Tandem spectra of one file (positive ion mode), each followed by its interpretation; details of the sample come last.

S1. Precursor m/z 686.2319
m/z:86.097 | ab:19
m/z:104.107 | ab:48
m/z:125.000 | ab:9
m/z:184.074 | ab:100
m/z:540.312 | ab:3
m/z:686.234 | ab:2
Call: Small ions: 104.107 C5H14NO+, 86.097 C5H12N+. Possible markers: 104.107 (choline). Retention 534 s.

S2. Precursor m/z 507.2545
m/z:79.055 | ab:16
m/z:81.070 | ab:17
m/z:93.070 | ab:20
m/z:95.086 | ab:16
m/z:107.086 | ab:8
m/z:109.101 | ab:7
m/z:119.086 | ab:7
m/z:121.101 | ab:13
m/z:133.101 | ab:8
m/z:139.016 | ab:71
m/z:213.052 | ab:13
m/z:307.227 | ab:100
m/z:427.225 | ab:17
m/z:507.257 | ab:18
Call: Small ions: 133.101 C10H13+, 121.101 C9H13+, 119.086 C9H11+, 109.101 C8H13+, 107.086 C8H11+, 95.086 C7H11+, 93.070 C7H9+, 81.070 C6H9+, 79.055 C6H7+. Retention 535 s.

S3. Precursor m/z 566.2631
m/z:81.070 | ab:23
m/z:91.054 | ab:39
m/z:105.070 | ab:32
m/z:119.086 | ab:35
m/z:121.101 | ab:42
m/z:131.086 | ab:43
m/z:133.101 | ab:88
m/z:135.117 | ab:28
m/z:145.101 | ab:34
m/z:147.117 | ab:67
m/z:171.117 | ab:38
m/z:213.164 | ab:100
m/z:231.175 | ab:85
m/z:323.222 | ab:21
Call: A weak lead: SQMG 16:4, C25H40O11S, [M+NH4]+. (p = 0.56). Retention 537 s.
Peak assignments: m/z 81.070 C6H9+ | m/z 91.054 C7H7+ | m/z 105.070 C8H9+ | m/z 119.086 C9H11+ | m/z 121.101 C9H13+ | m/z 131.086 C10H11+ | m/z 133.101 C10H13+ | m/z 135.117 C10H15+ | m/z 145.101 C11H13+ | m/z 147.117 C11H15+ | m/z 171.117 C13H15+ | m/z 213.164 C16H21+ | m/z 231.175 C16H23O+ | m/z 323.222 C19H31O4+

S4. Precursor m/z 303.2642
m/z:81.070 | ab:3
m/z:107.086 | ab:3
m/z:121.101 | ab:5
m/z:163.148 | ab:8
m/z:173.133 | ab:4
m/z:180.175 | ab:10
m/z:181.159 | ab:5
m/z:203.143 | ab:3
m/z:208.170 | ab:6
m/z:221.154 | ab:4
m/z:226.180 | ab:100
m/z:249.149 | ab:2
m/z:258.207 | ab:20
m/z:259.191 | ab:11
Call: Best ion formula, uncertain: C16H35N2O3+. (p = 0.60). Retention 538 s.
Peak assignments: m/z 121.101 C9H13+ | m/z 163.148 C12H19+ | m/z 208.170 C13H22NO+ (loss of C3H13NO2) | m/z 226.180 C13H24NO2+ (loss of C3H11NO) | m/z 258.207 C14H28NO3+ (loss of C2H7N)

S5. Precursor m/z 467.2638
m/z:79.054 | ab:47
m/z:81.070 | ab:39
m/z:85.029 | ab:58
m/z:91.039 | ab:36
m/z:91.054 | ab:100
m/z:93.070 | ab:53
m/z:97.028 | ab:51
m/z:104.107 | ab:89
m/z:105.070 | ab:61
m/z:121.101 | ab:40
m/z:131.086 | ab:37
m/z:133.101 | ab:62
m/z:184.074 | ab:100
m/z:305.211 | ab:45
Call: Precursor loses C6H10O5 to 305.211. Small ions: 133.101 C10H13+, 131.086 C10H11+, 121.101 C9H13+, 105.070 C8H9+, 104.107 C5H14NO+, 97.028 C5H5O2+, 93.070 C7H9+, 91.054 C7H7+, 91.039 C3H7O3+, 85.029 C4H5O2+, 81.070 C6H9+, 79.054 C6H7+. Possible markers: 104.107 (choline), 91.054 (benzyl or tropylium). Retention 538 s.

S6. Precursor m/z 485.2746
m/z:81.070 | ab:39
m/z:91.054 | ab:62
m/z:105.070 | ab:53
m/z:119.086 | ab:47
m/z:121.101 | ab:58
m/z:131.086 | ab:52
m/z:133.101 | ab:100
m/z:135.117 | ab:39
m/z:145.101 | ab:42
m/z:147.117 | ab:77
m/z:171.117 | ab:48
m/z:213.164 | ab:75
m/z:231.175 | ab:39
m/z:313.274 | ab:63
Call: A weak lead: MGMG 16:4, C25H40O9, [M+H]+. (p = 0.60). Retention 539 s.
Peak assignments: m/z 81.070 C6H9+ | m/z 91.054 C7H7+ | m/z 105.070 C8H9+ | m/z 119.086 C9H11+ | m/z 121.101 C9H13+ | m/z 131.086 C10H11+ | m/z 133.101 C10H13+ | m/z 135.117 C10H15+ | m/z 145.101 C11H13+ | m/z 147.117 C11H15+ | m/z 171.117 C13H15+ | m/z 213.164 C16H21+ | m/z 231.175 C16H23O+ | m/z 313.274 C19H37O3+

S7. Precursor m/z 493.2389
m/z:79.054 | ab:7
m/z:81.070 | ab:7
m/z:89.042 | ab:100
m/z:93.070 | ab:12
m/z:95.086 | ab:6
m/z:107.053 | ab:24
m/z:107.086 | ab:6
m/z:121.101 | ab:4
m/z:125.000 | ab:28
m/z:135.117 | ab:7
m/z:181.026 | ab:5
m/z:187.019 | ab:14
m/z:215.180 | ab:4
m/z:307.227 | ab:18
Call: Small ions: 135.117 C10H15+, 107.086 C8H11+, 95.086 C7H11+, 93.070 C7H9+, 81.070 C6H9+, 79.054 C6H7+. Retention 539 s.

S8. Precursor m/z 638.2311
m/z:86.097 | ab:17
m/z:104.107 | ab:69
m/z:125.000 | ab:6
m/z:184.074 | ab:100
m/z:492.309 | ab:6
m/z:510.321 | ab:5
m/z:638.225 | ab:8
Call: Small ions: 104.107 C5H14NO+, 86.097 C5H12N+. Possible markers: 104.107 (choline). Retention 542 s.

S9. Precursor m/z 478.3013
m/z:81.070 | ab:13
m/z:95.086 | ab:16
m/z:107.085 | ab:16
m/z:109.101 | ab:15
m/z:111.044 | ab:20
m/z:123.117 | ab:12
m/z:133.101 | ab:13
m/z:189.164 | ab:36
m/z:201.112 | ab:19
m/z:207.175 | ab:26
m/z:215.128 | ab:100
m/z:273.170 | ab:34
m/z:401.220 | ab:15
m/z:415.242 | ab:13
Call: Ion C23H44NO9+, likely [M+NH4]+ of C23H40O9; structure open. (p = 0.79). Retention 543 s.
Peak assignments: m/z 81.070 C6H9+ | m/z 95.086 C7H11+ | m/z 107.085 C8H11+ | m/z 109.101 C8H13+ | m/z 111.044 C6H7O2+ | m/z 123.117 C9H15+ | m/z 133.101 C10H13+ | m/z 189.164 C14H21+ | m/z 201.112 C10H17O4+ | m/z 207.175 C14H23O+ | m/z 215.128 C11H19O4+ | m/z 273.170 C14H25O5+

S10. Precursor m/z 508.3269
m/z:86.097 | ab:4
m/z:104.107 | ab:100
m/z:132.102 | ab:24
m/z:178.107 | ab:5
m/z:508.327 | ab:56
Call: Likely CCC=CCC=CCC=CCC=CCC=CCC(=O)OCC(O)COC(OCC[N+](C)(C)C)C(=O)[O-] or a close isomer (C28H45NO7, [M+H]+). (p = 0.71). Retention 544 s.
Peak assignments: m/z 86.097 C5H12N+ | m/z 104.107 C5H14NO+ | m/z 132.102 C6H14NO2+ | m/z 178.107 C7H16NO4+ | m/z 508.327 C28H46NO7+ (precursor)
Ranked candidates for C28H45NO7 [M+H]+: CCC=CCC=CCC=CCC=CCC=CCC(=O)OCC(O)COC(OCC[N+](C)(C)C)C(=O)[O-] (71%) | none of these (29%)

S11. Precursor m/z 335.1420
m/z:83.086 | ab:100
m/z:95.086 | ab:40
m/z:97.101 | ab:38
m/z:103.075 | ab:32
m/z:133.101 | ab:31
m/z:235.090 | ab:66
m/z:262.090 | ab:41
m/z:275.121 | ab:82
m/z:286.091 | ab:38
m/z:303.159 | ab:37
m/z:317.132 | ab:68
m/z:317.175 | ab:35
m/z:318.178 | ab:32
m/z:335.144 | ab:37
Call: Precursor loses H2O to 317.132, C2H4O2 to 275.121. Tentative formulas, best first: C17H23N2O3S+, score 0.68. The first would be C17H22N2O3S as [M+H]+. If C17H23N2O3S+: fragment formulas: 317.132 C17H21N2O2S+, 286.091 C16H16NO2S+, 275.121 C15H19N2OS+, 262.090 C14H16NO2S+, 235.090 C12H15N2OS+, 133.101 C10H13+, 103.075 C5H11O2+, 97.101 C7H13+, 95.086 C7H11+, 83.086 C6H11+. Retention 545 s.

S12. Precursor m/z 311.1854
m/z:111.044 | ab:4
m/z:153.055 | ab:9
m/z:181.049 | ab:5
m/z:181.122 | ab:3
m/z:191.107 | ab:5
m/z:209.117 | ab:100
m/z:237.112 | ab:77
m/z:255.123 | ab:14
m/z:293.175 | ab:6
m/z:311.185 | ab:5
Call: Best ion formula, uncertain: C17H27O5+. (p = 0.83). Retention 548 s.
Peak assignments: m/z 111.044 C6H7O2+ | m/z 153.055 C8H9O3+ | m/z 181.049 C9H9O4+ | m/z 191.107 C12H15O2+ | m/z 209.117 C12H17O3+ | m/z 237.112 C13H17O4+ (loss of C4H10O) | m/z 255.123 C13H19O5+ (loss of C4H8) | m/z 293.175 C17H25O4+ (loss of H2O) | m/z 311.185 C17H27O5+ (precursor)

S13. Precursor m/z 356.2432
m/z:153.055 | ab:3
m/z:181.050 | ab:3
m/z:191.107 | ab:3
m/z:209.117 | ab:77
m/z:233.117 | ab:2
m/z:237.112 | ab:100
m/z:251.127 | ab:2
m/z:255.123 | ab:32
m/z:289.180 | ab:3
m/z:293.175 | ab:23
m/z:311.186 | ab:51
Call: Ion C19H34NO5+, likely [M+NH4]+ of C19H30O5; structure open. (p = 0.87). Retention 548 s.
Peak assignments: m/z 209.117 C12H17O3+ | m/z 255.123 C13H19O5+ | m/z 293.175 C17H25O4+ (loss of C2H9NO) | m/z 311.186 C17H27O5+ (loss of C2H7N)

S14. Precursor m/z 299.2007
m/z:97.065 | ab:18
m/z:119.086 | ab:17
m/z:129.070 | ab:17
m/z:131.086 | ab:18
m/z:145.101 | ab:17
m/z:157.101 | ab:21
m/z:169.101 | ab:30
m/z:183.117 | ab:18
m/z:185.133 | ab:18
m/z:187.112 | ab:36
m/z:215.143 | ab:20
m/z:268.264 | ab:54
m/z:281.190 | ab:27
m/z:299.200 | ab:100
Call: The ion is C20H27O2+. (p = 1.00). Retention 551 s.
Peak assignments: m/z 97.065 C6H9O+ | m/z 119.086 C9H11+ | m/z 129.070 C10H9+ | m/z 131.086 C10H11+ | m/z 145.101 C11H13+ | m/z 157.101 C12H13+ | m/z 169.101 C13H13+ | m/z 183.117 C14H15+ | m/z 185.133 C14H17+ | m/z 187.112 C13H15O+ | m/z 215.143 C15H19O+ (loss of C5H8O) | m/z 281.190 C20H25O+ (loss of H2O) | m/z 299.200 C20H27O2+ (precursor)

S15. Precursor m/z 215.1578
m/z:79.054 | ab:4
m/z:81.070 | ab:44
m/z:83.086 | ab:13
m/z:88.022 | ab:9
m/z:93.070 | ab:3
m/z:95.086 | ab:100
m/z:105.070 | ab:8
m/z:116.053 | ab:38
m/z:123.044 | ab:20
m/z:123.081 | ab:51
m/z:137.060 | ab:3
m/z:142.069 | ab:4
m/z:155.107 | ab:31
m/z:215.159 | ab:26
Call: Ion C11H23N2S+, likely [M+H]+ of C11H22N2S; structure open. (p = 0.75). Retention 551 s.
Peak assignments: m/z 79.054 C6H7+ | m/z 81.070 C6H9+ | m/z 83.086 C6H11+ | m/z 88.022 C3H6NS+ | m/z 95.086 C7H11+ | m/z 105.070 C8H9+ | m/z 116.053 C5H10NS+ (loss of C6H13N) | m/z 215.159 C11H23N2S+ (precursor)
Ranked candidates for C11H22N2S [M+H]+: 3-cyclohexyl-1,1-diethylthiourea, CCN(CC)C(=S)NC1CCCCC1 (10%) | none of these (90%)

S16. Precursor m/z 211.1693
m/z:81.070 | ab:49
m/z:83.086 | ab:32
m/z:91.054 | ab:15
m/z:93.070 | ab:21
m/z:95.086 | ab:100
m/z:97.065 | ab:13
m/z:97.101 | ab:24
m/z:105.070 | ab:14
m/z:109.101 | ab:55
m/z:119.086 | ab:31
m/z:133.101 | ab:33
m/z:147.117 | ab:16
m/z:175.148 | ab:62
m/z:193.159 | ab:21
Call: Probably FA 13:1;O, C13H24O3, as [M+H-H2O]+. (p = 0.73). Retention 552 s.
Peak assignments: m/z 81.070 C6H9+ | m/z 83.086 C6H11+ | m/z 91.054 C7H7+ | m/z 93.070 C7H9+ | m/z 95.086 C7H11+ | m/z 97.065 C6H9O+ | m/z 97.101 C7H13+ | m/z 105.070 C8H9+ | m/z 109.101 C8H13+ | m/z 133.101 C10H13+ (loss of C3H10O2) | m/z 147.117 C11H15+ (loss of C2H8O2) | m/z 175.148 C13H19+ (loss of 2 H2O) | m/z 193.159 C13H21O+ (loss of H2O)

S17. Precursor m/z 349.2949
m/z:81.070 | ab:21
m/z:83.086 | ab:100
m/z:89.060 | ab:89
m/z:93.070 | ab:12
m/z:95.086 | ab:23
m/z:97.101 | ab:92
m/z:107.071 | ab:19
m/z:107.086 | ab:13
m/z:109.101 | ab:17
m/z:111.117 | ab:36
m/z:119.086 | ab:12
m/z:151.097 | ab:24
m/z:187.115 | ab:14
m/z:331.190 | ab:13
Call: Best ion formula, uncertain: C19H41O5+. (p = 0.56). Retention 554 s.
Peak assignments: m/z 81.070 C6H9+ | m/z 83.086 C6H11+ | m/z 93.070 C7H9+ | m/z 95.086 C7H11+ | m/z 97.101 C7H13+ | m/z 107.071 C4H11O3+ | m/z 107.086 C8H11+ | m/z 109.101 C8H13+ | m/z 111.117 C8H15+ | m/z 119.086 C9H11+ | m/z 151.097 C6H15O4+

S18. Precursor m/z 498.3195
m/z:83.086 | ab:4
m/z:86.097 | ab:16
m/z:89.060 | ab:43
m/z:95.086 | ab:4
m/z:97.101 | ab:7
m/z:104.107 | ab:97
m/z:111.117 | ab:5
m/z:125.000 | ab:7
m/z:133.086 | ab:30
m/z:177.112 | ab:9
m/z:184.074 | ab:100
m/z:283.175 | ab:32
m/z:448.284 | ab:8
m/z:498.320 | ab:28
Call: A weak lead: LPC 15:0;O, C23H48NO8P, [M+H]+. (p = 0.83). Retention 555 s.
Peak assignments: m/z 83.086 C6H11+ | m/z 86.097 C5H12N+ | m/z 89.060 C4H9O2+ | m/z 97.101 C7H13+ | m/z 104.107 C5H14NO+ | m/z 111.117 C8H15+ | m/z 125.000 C2H6O4P+ | m/z 133.086 C6H13O3+ | m/z 177.112 C8H17O4+ | m/z 184.074 C5H15NO4P+ | m/z 448.284 C22H43NO6P+ (loss of CH6O2) | m/z 498.320 C23H49NO8P+ (precursor)

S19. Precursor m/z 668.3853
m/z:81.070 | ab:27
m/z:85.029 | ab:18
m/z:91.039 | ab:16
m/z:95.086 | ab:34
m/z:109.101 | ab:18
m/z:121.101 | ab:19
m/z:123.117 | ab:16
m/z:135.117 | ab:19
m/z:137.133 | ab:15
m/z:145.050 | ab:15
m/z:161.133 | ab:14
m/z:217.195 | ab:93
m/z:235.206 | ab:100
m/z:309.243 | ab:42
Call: Best ion formula, uncertain: C31H58NO14+. Retention 555 s.
Peak assignments: m/z 81.070 C6H9+ | m/z 85.029 C4H5O2+ | m/z 91.039 C3H7O3+ | m/z 95.086 C7H11+ | m/z 109.101 C8H13+ | m/z 121.101 C9H13+ | m/z 123.117 C9H15+ | m/z 135.117 C10H15+ | m/z 137.133 C10H17+ | m/z 145.050 C6H9O4+ | m/z 161.133 C12H17+ | m/z 217.195 C16H25+ | m/z 235.206 C16H27O+ | m/z 309.243 C19H33O3+

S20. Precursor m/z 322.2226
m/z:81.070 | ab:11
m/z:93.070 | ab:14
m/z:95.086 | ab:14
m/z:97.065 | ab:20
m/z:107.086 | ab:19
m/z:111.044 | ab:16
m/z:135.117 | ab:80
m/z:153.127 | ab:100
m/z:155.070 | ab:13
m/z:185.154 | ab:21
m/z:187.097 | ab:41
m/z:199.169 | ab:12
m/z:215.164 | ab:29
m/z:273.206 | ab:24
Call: Ion C15H32NO6+, likely [M+NH4]+ of C15H28O6; structure open. (p = 0.89). Retention 557 s.
Peak assignments: m/z 81.070 C6H9+ | m/z 93.070 C7H9+ | m/z 95.086 C7H11+ | m/z 97.065 C6H9O+ | m/z 107.086 C8H11+ | m/z 111.044 C6H7O2+ | m/z 135.117 C10H15+ | m/z 153.127 C10H17O+ | m/z 155.070 C8H11O3+ | m/z 185.154 C11H21O2+ | m/z 199.169 C12H23O2+ | m/z 215.164 C12H23O3+

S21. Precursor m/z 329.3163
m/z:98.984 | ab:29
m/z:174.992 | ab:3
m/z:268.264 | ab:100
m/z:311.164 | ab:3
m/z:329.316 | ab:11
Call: [M+H]+ of C19H40N2O2; a weak lead is N,N-dimethyl-3-(tetradecanoylamino)propan-1-amine oxide, CCCCCCCCCCCCCC(=O)NCCC[N+](C)(C)[O-] or something close to it. Likely class: Fatty Acyls. (p = 0.57). Retention 558 s.
Peak assignments: m/z 268.264 C17H34NO+ (loss of C2H7NO) | m/z 329.316 C19H41N2O2+ (precursor)
Ranked candidates for C19H40N2O2 [M+H]+: N,N-dimethyl-3-(tetradecanoylamino)propan-1-amine oxide, CCCCCCCCCCCCCC(=O)NCCC[N+](C)(C)[O-] (57%) | none of these (43%)

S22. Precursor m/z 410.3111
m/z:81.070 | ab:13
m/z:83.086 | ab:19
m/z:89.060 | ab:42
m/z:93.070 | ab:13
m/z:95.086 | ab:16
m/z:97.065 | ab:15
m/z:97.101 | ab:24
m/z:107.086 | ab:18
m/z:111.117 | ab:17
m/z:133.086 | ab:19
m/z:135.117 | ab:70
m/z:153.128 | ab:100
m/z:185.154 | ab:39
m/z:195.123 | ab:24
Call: Tentative formulas, best first: C20H44NO7+, score 0.65. The first would be C20H40O7 as [M+NH4]+. If C20H44NO7+: peaks explained: 195.123 C8H19O5+, 185.154 C11H21O2+, 153.128 C10H17O+, 135.117 C10H15+, 133.086 C6H13O3+, 111.117 C8H15+, 107.086 C8H11+, 97.101 C7H13+, 97.065 C6H9O+, 95.086 C7H11+, 93.070 C7H9+, 89.060 C4H9O2+, 83.086 C6H11+, 81.070 C6H9+. Retention 558 s.

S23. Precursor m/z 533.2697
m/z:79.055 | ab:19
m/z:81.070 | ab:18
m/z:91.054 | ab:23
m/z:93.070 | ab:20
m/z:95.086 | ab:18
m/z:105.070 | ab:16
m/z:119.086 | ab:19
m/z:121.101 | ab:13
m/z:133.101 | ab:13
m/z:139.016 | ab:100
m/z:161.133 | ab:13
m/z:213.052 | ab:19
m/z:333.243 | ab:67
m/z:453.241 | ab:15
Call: Small ions: 161.133 C12H17+, 133.101 C10H13+, 121.101 C9H13+, 119.086 C9H11+, 105.070 C8H9+, 95.086 C7H11+, 93.070 C7H9+, 91.054 C7H7+, 81.070 C6H9+, 79.055 C6H7+. Possible markers: 91.054 (benzyl or tropylium). Tentative formulas, best first: C26H46O7PS+, score 0.10. Retention 559 s.

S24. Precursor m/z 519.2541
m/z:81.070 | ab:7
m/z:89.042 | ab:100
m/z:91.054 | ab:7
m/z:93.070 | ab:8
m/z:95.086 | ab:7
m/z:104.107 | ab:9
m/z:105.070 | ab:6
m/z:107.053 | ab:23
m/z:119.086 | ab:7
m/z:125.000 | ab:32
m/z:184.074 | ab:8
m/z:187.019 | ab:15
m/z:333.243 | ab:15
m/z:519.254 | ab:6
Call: Best ion formula, uncertain: C25H44O7PS+. (p = 0.70). Retention 560 s.
Peak assignments: m/z 81.070 C6H9+ | m/z 89.042 C4H9S+ | m/z 91.054 C7H7+ | m/z 93.070 C7H9+ | m/z 95.086 C7H11+ | m/z 105.070 C8H9+ | m/z 107.053 C4H11OS+ | m/z 119.086 C9H11+ | m/z 125.000 C2H6O4P+ | m/z 333.243 C21H33O3+ | m/z 519.254 C25H44O7PS+ (precursor)

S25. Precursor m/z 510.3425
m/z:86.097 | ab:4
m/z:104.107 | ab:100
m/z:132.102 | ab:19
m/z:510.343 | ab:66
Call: Likely LDGCC 18:4, CCC=CCC=CCC=CCC=CCCCCC(=O)OCC(O)COC(OCC[N+](C)(C)C)C(=O)[O-] or a close isomer (C28H47NO7, [M+H]+). Likely class: Fatty Acyls. (p = 0.78). Retention 561 s.
Peak assignments: m/z 104.107 C5H14NO+ | m/z 132.102 C6H14NO2+ | m/z 510.343 C28H48NO7+ (precursor)
Ranked candidates for C28H47NO7 [M+H]+: LDGCC 18:4, CCC=CCC=CCC=CCC=CCCCCC(=O)OCC(O)COC(OCC[N+](C)(C)C)C(=O)[O-] (78%) | none of these (22%)

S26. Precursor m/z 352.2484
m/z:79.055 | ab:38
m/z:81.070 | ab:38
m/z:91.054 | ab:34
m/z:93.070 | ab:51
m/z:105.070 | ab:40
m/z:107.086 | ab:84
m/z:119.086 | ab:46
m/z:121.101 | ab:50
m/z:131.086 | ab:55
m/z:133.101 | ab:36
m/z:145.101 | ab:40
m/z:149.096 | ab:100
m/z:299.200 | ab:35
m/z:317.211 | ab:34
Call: A weak lead: FA 20:5;O2, C20H30O4, [M+NH4]+. (p = 0.53). Retention 562 s.
Peak assignments: m/z 79.055 C6H7+ | m/z 81.070 C6H9+ | m/z 91.054 C7H7+ | m/z 93.070 C7H9+ | m/z 105.070 C8H9+ | m/z 107.086 C8H11+ | m/z 119.086 C9H11+ | m/z 121.101 C9H13+ | m/z 131.086 C10H11+ | m/z 133.101 C10H13+ | m/z 145.101 C11H13+ | m/z 149.096 C10H13O+ | m/z 299.200 C20H27O2+ (loss of 2 H2O + NH3) | m/z 317.211 C20H29O3+ (loss of H2O + NH3)

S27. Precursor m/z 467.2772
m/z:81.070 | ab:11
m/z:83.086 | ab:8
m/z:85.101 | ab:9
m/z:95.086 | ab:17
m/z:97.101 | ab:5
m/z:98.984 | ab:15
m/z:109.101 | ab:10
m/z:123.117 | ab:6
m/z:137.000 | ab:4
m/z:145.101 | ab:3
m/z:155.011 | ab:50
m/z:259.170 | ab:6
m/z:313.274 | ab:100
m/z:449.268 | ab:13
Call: Best ion formula, uncertain: C22H44O8P+. Likely class: Glycerophospholipids. (p = 0.81). Retention 563 s.
Peak assignments: m/z 81.070 C6H9+ | m/z 83.086 C6H11+ | m/z 85.101 C6H13+ | m/z 95.086 C7H11+ | m/z 97.101 C7H13+ | m/z 98.984 H4O4P+ | m/z 109.101 C8H13+ | m/z 123.117 C9H15+ | m/z 155.011 C3H8O5P+ | m/z 313.274 C19H37O3+ | m/z 449.268 C22H42O7P+ (loss of H2O)

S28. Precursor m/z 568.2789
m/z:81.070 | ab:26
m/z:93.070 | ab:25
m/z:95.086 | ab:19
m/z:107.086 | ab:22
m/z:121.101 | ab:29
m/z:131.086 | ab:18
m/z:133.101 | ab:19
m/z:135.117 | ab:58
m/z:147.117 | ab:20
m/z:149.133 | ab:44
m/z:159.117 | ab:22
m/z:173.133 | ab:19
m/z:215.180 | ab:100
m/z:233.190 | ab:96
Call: A weak lead: SQMG 16:3, C25H42O11S, [M+NH4]+. (p = 0.73). Retention 564 s.
Peak assignments: m/z 81.070 C6H9+ | m/z 93.070 C7H9+ | m/z 95.086 C7H11+ | m/z 107.086 C8H11+ | m/z 121.101 C9H13+ | m/z 131.086 C10H11+ | m/z 133.101 C10H13+ | m/z 135.117 C10H15+ | m/z 147.117 C11H15+ | m/z 149.133 C11H17+ | m/z 159.117 C12H15+ | m/z 173.133 C13H17+ | m/z 215.180 C16H23+ | m/z 233.190 C16H25O+

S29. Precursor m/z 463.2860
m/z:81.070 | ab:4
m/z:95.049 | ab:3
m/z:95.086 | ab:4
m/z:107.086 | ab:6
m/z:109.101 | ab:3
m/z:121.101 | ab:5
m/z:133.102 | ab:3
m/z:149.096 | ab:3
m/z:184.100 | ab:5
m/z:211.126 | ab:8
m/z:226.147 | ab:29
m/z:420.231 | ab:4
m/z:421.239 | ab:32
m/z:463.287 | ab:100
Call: Precursor loses C3H6 to 421.239. Small ions: 149.096 C10H13O+, 133.102 C10H13+, 121.101 C9H13+, 109.101 C8H13+, 107.086 C8H11+, 95.086 C7H11+, 95.049 C6H7O+, 81.070 C6H9+. Retention 565 s.

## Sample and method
Source given for the study: Ocean Environmental Samples
MS platform: Q Exactive
Method: Q Exactive
Data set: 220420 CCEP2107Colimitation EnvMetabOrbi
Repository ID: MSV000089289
